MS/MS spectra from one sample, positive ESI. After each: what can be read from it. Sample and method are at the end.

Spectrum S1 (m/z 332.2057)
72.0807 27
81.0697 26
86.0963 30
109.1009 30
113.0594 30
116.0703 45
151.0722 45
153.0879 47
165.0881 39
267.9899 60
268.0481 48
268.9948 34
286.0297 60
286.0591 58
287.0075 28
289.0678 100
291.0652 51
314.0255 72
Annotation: Best ion formula, uncertain: C16H30NO6+. A better scan would help confirm this. Some main peaks are unassigned, so the spectrum may be mixed. RT 157 s.

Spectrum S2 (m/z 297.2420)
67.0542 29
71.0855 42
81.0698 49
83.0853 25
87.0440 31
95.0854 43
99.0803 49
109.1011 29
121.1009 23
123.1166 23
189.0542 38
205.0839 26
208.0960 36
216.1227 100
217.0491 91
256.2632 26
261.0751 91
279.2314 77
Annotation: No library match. Formula: undetermined. Neutral losses: H2O to 279.2314. Small ions: 123.1166 C9H15+, 121.1009 C9H13+, 109.1011 C8H13+, 99.0803 C6H11O+, 95.0854 C7H11+, 87.0440 C4H7O2+, 83.0853 C6H11+, 81.0698 C6H9+, 71.0855 C5H11+, 67.0542 C5H7+. RT 157 s.

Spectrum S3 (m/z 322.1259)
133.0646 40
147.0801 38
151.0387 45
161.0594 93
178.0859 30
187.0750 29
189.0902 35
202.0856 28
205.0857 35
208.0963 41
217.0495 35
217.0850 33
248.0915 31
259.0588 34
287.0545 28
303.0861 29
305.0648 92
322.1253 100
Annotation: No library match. Formula: undetermined. RT 158 s.

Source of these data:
Species: Alternaria
Instrument: Q Exactive
Material: fungal culture extract
Extract: ethyl acetate
Time: 3 weeks
Method: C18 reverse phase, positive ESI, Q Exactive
Data set: Chemical and Genetic Fungal Diversity
